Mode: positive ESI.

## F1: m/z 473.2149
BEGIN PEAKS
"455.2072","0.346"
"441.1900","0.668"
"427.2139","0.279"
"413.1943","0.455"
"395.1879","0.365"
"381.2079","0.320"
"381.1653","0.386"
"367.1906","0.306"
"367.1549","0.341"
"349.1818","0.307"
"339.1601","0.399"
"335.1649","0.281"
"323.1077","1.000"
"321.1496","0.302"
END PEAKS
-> Neutral losses: C2H4O2 to 413.1943. Formula: undetermined. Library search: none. Retention 498 s.

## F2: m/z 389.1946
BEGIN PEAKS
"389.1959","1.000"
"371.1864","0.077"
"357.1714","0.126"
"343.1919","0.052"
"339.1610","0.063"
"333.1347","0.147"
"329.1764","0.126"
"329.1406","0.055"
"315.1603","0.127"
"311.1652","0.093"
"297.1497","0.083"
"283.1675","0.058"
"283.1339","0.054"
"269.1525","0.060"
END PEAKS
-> Best ion formula, uncertain: C22H29O6+. Retention 509 s.

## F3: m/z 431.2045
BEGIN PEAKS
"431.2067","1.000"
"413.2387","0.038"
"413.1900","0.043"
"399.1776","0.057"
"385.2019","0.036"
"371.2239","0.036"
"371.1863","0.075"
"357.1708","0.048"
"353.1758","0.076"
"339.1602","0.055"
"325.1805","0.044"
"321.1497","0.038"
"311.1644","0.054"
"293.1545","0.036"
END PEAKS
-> Ion formula C24H31O7+; adduct and structure open. A better scan would help confirm this. Retention 513 s.

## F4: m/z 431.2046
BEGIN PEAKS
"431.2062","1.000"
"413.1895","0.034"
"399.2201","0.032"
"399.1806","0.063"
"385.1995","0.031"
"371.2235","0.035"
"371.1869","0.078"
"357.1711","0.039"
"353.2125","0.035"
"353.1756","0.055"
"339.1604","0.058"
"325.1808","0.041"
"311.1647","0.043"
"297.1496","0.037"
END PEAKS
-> Ion formula C24H31O7+; adduct and structure open. A better scan would help confirm this. Retention 515 s.

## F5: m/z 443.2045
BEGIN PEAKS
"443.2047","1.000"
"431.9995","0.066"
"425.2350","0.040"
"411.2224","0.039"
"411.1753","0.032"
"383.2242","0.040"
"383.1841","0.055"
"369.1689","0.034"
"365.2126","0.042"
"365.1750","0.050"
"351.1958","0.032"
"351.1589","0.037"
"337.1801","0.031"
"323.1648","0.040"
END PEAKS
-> Formula: undetermined. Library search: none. Retention 519 s.

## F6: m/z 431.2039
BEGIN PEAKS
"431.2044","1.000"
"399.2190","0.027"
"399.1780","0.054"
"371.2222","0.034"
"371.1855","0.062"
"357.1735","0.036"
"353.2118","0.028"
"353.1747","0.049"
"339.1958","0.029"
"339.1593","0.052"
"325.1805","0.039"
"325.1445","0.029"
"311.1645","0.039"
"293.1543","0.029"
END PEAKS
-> Best ion formula, uncertain: C24H31O7+. A better scan would help confirm this. Retention 527 s.

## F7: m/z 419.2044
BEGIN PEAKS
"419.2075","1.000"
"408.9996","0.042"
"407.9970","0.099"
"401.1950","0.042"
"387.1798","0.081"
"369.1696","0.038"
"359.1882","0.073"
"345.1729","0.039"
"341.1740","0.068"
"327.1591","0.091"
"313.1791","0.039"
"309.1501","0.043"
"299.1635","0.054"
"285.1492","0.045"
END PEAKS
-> Formula: undetermined. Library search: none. Retention 527 s.

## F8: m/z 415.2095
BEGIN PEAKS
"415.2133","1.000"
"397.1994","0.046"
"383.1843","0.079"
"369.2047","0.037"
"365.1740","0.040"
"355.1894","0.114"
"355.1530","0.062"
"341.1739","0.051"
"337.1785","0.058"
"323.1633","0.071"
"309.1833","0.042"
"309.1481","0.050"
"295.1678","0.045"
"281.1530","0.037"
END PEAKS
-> Tentative formulas, best first: C24H31O6+ (91% of fragment height). Under C24H31O6+: peaks explained: 397.1994 C24H29O5+, 383.1843 C23H27O5+, 369.2047 C23H29O4+, 365.1740 C23H25O4+, 355.1894 C22H27O4+, 355.1530 C21H23O5+, 341.1739 C21H25O4+, 337.1785 C22H25O3+, 323.1633 C21H23O3+, 309.1833 C21H25O2+, 309.1481 C20H21O3+, 295.1678 C20H23O2+, 281.1530 C19H21O2+. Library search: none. Retention 533 s.

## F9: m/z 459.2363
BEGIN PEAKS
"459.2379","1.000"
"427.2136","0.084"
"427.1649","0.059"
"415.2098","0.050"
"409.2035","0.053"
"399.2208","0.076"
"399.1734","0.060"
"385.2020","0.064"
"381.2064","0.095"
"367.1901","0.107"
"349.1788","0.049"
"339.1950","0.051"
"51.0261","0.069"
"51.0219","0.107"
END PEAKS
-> C26H35O7+; most likely C26H34O7 as [M+H]+. No structure assigned. Confidence 0.82. Retention 535 s.
Peaks:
  51.0219 = C4H3+
  339.1950 = C22H27O3+
  349.1788 = C23H25O3+
  367.1901 = C23H27O4+
  415.2098 = C24H31O6+
  459.2379 = C26H35O7+ (precursor)

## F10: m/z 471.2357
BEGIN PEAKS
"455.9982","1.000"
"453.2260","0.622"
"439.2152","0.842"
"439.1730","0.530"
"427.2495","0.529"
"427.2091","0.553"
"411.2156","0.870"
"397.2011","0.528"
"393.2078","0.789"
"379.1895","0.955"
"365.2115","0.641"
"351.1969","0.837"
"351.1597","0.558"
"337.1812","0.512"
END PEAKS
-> Best ion formula, uncertain: C27H35O7+. Retention 536 s.

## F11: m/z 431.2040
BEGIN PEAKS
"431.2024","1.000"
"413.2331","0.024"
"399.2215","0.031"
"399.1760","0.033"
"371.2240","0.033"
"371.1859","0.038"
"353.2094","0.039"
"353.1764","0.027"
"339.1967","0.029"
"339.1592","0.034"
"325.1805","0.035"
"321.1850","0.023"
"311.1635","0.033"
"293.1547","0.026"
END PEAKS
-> Best ion formula, uncertain: C22H32NaO7+. A better scan would help confirm this. Retention 543 s.

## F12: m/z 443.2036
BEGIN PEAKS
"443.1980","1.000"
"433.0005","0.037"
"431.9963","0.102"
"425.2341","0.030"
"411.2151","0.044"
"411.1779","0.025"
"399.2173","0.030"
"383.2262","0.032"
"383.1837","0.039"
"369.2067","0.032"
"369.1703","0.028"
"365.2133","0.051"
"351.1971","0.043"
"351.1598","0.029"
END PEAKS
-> Neutral losses: CH4O to 411.1779. Formula: undetermined. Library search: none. Retention 550 s.

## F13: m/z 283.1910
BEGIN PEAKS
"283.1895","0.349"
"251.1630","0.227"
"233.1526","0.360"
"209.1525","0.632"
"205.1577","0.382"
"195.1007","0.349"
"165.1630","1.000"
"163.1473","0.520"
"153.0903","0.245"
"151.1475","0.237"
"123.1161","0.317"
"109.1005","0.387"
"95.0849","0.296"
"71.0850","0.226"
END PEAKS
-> C16H27O4+; most likely C16H26O4 as [M+H]+. No structure assigned. Confidence 0.86. Retention 551 s.
Peaks:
  71.0850 = C5H11+
  95.0849 = C7H11+
  109.1005 = C8H13+
  123.1161 = C9H15+
  151.1475 = C11H19+
  153.0903 = C9H13O2+
  163.1473 = C12H19+
  165.1630 = C12H21+
  195.1007 = C11H15O3+
  205.1577 = C14H21O+
  209.1525 = C13H21O2+
  233.1526 = C15H21O2+
  251.1630 = C15H23O3+
  283.1895 = C16H27O4+ (precursor)

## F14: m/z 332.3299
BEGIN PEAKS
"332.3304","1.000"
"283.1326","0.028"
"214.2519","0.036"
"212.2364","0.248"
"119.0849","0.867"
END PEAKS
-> Likely dodecyl-[(4-ethylphenyl)methyl]-dimethylazanium, CCCCCCCCCCCC[N+](C)(C)Cc1ccc(CC)cc1 or a close isomer (C23H42N, [M]+). Class: Benzene and substituted derivatives. Confidence 0.72. Retention 552 s.
Peaks:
  119.0849 = C9H11+
  212.2364 = C14H30N+
  214.2519 = C14H32N+
  332.3304 = C23H42N+ (precursor)
Possible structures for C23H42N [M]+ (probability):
  dodecyl-[(4-ethylphenyl)methyl]-dimethylazanium, CCCCCCCCCCCC[N+](C)(C)Cc1ccc(CC)cc1 (0.72)
  other (0.28)

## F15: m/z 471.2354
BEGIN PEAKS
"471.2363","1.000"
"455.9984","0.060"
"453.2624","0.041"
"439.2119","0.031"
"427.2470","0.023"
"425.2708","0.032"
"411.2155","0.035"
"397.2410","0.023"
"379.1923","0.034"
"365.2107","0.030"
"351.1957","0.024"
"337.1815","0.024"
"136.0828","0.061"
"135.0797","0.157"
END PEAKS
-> Low-mass fragments fit 135.0797 C9H11O+. Formula: undetermined. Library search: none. Retention 562 s.

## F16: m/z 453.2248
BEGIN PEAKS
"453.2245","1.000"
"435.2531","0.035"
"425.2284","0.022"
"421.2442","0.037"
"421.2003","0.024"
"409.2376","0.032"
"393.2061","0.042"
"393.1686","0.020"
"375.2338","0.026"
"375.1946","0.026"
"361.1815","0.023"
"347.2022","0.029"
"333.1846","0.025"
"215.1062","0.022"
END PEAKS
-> Best ion formula, uncertain: C25H34NaO6+. A better scan would help confirm this. Retention 568 s.

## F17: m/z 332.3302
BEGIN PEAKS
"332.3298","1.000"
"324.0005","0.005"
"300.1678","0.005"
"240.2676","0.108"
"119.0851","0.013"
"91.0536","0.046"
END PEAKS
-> Likely Benzyl-dimethyl-tetradecylammonium, CCCCCCCCCCCCCC[N+](C)(C)Cc1ccccc1 or a close isomer (C23H42N, [M]+). Class: Benzene and substituted derivatives. Confidence 0.90. Retention 569 s.
Peaks:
  91.0536 = C7H7+
  119.0851 = C9H11+
  240.2676 = C16H34N+
  332.3298 = C23H42N+ (precursor)
Possible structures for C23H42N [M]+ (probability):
  Benzyl-dimethyl-tetradecylammonium, CCCCCCCCCCCCCC[N+](C)(C)Cc1ccccc1 (0.50)
  benzyl-dimethyl-tetradecan-3-ylazanium, CCCCCCCCCCCC(CC)[N+](C)(C)Cc1ccccc1 (0.03)
  benzyl-dodecyl-diethylazanium, CCCCCCCCCCCC[N+](CC)(CC)Cc1ccccc1 (0.03)
  benzyl-(2-ethyldodecyl)-dimethylazanium, CCCCCCCCCCC(CC)C[N+](C)(C)Cc1ccccc1 (0.03)
  other (0.41)

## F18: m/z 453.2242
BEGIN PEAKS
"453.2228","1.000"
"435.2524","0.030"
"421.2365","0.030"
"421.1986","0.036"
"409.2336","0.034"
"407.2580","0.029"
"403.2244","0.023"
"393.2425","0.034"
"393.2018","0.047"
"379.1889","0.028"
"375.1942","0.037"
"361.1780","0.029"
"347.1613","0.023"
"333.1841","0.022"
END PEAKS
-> Best ion formula, uncertain: C25H34NaO6+. Confidence 0.81. Retention 573 s.
Peaks:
  333.1841 = C23H25O2+
  361.1780 = C24H25O3+
  375.1942 = C25H27O3+
  379.1889 = C24H27O4+
  393.2018 = C23H30NaO4+
  409.2336 = C24H34NaO4+
  453.2228 = C25H34NaO6+ (precursor)

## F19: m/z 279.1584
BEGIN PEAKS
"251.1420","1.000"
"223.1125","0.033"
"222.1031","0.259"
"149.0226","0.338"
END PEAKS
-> Ion formula C16H23O4+; adduct and structure open. A better scan would help confirm this. Retention 588 s.

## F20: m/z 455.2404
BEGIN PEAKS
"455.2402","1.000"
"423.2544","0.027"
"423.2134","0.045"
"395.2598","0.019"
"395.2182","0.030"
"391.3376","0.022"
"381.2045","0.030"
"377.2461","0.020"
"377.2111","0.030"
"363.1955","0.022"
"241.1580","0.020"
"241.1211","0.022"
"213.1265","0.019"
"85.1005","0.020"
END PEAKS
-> Best ion formula, uncertain: C27H35O6+. A better scan would help confirm this. Retention 589 s.

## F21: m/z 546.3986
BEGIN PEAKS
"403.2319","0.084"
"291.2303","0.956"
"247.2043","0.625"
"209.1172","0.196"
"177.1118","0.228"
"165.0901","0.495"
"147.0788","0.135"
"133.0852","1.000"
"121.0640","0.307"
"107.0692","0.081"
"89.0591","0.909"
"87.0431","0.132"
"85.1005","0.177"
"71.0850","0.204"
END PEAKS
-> Tentatively CCCCCCCCCc1ccc(OCCOCCOCCOCCOCCOCCOCCO)cc1 or a related isomer (C29H52O8, [M+NH4]+). Class: Benzene and substituted derivatives. Confidence 0.52. Retention 599 s.
Peaks:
  71.0850 = C5H11+
  85.1005 = C6H13+
  87.0431 = C4H7O2+
  107.0692 = C4H11O3+
  121.0640 = C8H9O+
  147.0788 = C10H11O+
  165.0901 = C10H13O2+
  209.1172 = C12H17O3+
  247.2043 = C17H27O+
  291.2303 = C19H31O2+
  403.2319 = C20H35O8+
Possible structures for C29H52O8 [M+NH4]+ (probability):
  CCCCCCCCCc1ccc(OCCOCCOCCOCCOCCOCCOCCO)cc1 (0.21)
  CCCCCCC(C)(C)c1ccc(OCCOCCOCCOCCOCCOCCOCCO)cc1 (0.18)
  other (0.61)

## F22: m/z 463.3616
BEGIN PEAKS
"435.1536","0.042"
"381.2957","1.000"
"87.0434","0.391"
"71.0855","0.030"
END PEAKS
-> Best ion formula, uncertain: C25H51O7+. A better scan would help confirm this. Retention 644 s.

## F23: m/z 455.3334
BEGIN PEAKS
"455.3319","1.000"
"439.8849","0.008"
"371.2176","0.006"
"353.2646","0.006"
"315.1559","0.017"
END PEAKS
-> Best ion formula, uncertain: C24H48NaO6+. Retention 650 s.

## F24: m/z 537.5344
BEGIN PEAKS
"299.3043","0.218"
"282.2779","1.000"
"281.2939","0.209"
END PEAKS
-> Likely N-[2-(hexadecanoylamino)ethyl]hexadecanamide, CCCCCCCCCCCCCCCC(=O)NCCNC(=O)CCCCCCCCCCCCCCC or a close isomer (C34H68N2O2, [M+H]+). Class: Fatty Acyls. Confidence 0.73. Retention 657 s.
Peaks:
  281.2939 = C18H37N2+
  282.2779 = C18H36NO+
  299.3043 = C18H39N2O+
Possible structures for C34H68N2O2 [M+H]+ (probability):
  N-[2-(hexadecanoylamino)ethyl]hexadecanamide, CCCCCCCCCCCCCCCC(=O)NCCNC(=O)CCCCCCCCCCCCCCC (0.73)
  2-hexyl-N-[2-(2-hexyldecanoylamino)ethyl]decanamide, CCCCCCCCC(CCCCCC)C(=O)NCCNC(=O)C(CCCCCC)CCCCCCCC (0.04)
  other (0.23)

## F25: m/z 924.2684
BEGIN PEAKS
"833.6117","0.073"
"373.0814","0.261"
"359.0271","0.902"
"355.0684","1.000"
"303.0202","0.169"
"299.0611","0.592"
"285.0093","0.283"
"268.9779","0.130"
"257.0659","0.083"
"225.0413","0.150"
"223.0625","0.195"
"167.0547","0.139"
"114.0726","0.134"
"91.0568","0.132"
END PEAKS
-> Reads as siloxane background ion. Confidence 0.95. Retention 658 s.

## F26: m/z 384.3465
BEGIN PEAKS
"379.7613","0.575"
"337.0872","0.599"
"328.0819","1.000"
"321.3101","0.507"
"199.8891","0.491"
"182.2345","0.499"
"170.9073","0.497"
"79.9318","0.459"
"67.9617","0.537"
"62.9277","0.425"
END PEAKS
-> Best ion formula, uncertain: C23H46NO3+. Retention 665 s.

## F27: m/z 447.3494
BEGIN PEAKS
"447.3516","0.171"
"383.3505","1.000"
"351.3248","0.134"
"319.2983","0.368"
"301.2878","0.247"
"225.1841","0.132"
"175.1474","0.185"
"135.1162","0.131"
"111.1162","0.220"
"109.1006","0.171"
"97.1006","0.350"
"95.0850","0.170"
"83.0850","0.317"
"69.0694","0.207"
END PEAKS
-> Low-mass fragments fit 135.1162 C10H15+, 111.1162 C8H15+, 109.1006 C8H13+, 97.1006 C7H13+, 95.0850 C7H11+, 83.0850 C6H11+, 69.0694 C5H9+. Tentative formulas, best first: C25H51O4S+ (100% of fragment height). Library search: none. Retention 667 s.

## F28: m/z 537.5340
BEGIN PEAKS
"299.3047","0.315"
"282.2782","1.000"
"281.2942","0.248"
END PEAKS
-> Likely N-[2-(hexadecanoylamino)ethyl]hexadecanamide, CCCCCCCCCCCCCCCC(=O)NCCNC(=O)CCCCCCCCCCCCCCC or a close isomer (C34H68N2O2, [M+H]+). Class: Fatty Acyls. Confidence 0.73. Retention 673 s.
Peaks:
  281.2942 = C18H37N2+
  282.2782 = C18H36NO+
  299.3047 = C18H39N2O+
Possible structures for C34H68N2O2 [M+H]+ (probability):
  N-[2-(hexadecanoylamino)ethyl]hexadecanamide, CCCCCCCCCCCCCCCC(=O)NCCNC(=O)CCCCCCCCCCCCCCC (0.73)
  2-hexyl-N-[2-(2-hexyldecanoylamino)ethyl]decanamide, CCCCCCCCC(CCCCCC)C(=O)NCCNC(=O)C(CCCCCC)CCCCCCCC (0.04)
  other (0.23)

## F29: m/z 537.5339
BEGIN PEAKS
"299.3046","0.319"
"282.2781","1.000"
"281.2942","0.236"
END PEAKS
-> Likely N-[2-(hexadecanoylamino)ethyl]hexadecanamide, CCCCCCCCCCCCCCCC(=O)NCCNC(=O)CCCCCCCCCCCCCCC or a close isomer (C34H68N2O2, [M+H]+). Class: Fatty Acyls. Confidence 0.73. Retention 674 s.
Peaks:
  281.2942 = C18H37N2+
  282.2781 = C18H36NO+
  299.3046 = C18H39N2O+
Possible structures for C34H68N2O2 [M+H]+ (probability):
  N-[2-(hexadecanoylamino)ethyl]hexadecanamide, CCCCCCCCCCCCCCCC(=O)NCCNC(=O)CCCCCCCCCCCCCCC (0.73)
  2-hexyl-N-[2-(2-hexyldecanoylamino)ethyl]decanamide, CCCCCCCCC(CCCCCC)C(=O)NCCNC(=O)C(CCCCCC)CCCCCCCC (0.04)
  other (0.23)

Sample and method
Source given for the study: environmental samples
Instrument: Q Exactive
Material: deep seawater dissolved organic matter
Setting: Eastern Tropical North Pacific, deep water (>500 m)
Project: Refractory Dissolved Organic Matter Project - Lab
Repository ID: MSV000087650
